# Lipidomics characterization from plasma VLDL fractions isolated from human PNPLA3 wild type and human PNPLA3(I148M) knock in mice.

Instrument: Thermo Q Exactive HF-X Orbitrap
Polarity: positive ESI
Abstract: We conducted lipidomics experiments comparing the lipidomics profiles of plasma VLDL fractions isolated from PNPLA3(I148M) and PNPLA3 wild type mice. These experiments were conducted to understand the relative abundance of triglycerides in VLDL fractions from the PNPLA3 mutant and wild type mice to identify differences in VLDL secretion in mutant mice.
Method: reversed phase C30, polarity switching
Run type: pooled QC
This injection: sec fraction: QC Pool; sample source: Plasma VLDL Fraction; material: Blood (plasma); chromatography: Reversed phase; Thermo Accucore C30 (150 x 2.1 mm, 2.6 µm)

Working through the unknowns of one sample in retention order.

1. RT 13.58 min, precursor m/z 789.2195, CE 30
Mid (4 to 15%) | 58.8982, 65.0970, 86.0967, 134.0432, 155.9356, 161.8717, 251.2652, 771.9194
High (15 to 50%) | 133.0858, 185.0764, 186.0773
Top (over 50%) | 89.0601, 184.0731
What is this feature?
By mass alone: 133.0858 C6H13O3+, 89.0601 C4H9O2+, 86.0967 C5H12N+. Formula: undetermined. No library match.

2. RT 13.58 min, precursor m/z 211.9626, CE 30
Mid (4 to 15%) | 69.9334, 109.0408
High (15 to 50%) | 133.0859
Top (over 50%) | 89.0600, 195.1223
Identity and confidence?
Formula: undetermined. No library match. The spectrum may be mixed.

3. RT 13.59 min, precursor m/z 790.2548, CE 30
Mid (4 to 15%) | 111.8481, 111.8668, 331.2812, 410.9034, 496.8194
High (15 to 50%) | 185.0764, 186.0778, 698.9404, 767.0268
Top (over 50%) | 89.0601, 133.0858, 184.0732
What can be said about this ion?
By mass alone: 133.0858 C6H13O3+, 89.0601 C4H9O2+. Formula: undetermined. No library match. The spectrum may be mixed.

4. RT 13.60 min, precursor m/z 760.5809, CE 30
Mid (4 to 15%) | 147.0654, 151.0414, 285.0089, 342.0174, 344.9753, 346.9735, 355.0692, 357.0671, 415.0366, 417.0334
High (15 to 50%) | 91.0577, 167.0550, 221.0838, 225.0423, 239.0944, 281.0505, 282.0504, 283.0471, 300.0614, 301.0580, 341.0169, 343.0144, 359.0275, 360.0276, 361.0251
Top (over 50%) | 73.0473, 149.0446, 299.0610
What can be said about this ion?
By mass alone: 149.0446 C5H9O5+, 147.0654 C6H11O4+. Formula: undetermined. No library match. The spectrum may be mixed.

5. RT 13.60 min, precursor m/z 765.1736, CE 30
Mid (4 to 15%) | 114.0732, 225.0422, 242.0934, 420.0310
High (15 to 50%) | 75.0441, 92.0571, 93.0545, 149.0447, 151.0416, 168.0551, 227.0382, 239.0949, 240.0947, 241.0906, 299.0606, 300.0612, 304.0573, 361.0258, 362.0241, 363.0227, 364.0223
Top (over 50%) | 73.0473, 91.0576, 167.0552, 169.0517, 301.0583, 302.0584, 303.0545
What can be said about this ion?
By mass alone: 149.0447 C5H9O5+, 93.0545 C3H9O3+, 75.0441 C3H7O2+. Formula: undetermined. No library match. The spectrum may be mixed.

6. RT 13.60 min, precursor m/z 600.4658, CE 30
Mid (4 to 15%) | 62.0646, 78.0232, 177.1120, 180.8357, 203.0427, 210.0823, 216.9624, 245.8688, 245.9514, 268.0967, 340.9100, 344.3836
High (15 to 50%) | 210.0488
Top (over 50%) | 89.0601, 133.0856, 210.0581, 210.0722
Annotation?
By mass alone: 133.0856 C6H13O3+, 89.0601 C4H9O2+. Formula: undetermined. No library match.

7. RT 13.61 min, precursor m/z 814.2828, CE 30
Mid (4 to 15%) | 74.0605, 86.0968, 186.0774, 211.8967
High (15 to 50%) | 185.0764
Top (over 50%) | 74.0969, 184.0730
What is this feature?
By mass alone: 86.0968 C5H12N+, 74.0969 C4H12N+, 74.0605 C3H8NO+. Formula: undetermined. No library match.

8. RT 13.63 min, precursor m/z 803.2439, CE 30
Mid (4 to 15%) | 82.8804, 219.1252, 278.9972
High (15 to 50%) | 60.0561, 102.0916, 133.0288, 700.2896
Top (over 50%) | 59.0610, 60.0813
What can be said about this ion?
By mass alone: 102.0916 C5H12NO+, 60.0813 C3H10N+. Formula: undetermined. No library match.

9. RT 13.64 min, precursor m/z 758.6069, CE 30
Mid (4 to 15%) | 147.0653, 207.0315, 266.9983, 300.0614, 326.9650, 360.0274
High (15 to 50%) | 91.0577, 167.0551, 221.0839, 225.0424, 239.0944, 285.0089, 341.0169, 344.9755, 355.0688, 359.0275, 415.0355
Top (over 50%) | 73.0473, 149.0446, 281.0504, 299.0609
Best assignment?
By mass alone: 149.0446 C5H9O5+, 147.0653 C6H11O4+. Formula: undetermined. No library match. The spectrum may be mixed.

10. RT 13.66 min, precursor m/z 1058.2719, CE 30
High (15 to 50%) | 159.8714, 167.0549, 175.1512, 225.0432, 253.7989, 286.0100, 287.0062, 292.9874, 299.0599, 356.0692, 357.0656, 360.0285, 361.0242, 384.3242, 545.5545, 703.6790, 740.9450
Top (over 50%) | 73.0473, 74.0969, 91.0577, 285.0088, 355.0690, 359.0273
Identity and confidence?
Likely siloxane background ion.

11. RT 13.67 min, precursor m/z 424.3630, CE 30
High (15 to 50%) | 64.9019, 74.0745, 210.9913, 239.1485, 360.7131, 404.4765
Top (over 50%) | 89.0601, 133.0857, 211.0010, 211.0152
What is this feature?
Best ion formula, uncertain: C22H50NO6+. A better scan would help confirm this.

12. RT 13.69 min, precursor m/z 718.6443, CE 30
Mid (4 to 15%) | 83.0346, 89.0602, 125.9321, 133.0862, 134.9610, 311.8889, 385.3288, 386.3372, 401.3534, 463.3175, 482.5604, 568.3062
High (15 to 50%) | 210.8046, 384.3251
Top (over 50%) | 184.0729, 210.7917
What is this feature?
By mass alone: 133.0862 C6H13O3+, 89.0602 C4H9O2+. Formula: undetermined. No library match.

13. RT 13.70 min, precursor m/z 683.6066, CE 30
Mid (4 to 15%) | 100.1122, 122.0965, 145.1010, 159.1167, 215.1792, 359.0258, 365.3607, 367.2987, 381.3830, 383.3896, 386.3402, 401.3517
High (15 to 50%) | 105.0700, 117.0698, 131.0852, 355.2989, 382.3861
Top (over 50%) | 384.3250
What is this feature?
By mass alone: 159.1167 C12H15+, 145.1010 C11H13+, 131.0852 C10H11+, 122.0965 C8H12N+, 117.0698 C9H9+, 105.0700 C8H9+, 100.1122 C6H14N+. Formula: undetermined. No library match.

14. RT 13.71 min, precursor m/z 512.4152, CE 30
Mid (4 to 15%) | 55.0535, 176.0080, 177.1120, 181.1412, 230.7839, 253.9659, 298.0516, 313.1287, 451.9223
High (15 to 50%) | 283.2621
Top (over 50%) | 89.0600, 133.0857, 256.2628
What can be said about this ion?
By mass alone: 133.0857 C6H13O3+, 89.0600 C4H9O2+. Formula: undetermined. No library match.

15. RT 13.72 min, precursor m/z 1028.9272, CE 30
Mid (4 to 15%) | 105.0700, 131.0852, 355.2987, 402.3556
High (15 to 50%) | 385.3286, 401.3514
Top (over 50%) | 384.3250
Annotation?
By mass alone: 131.0852 C10H11+, 105.0700 C8H9+. Formula: undetermined. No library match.
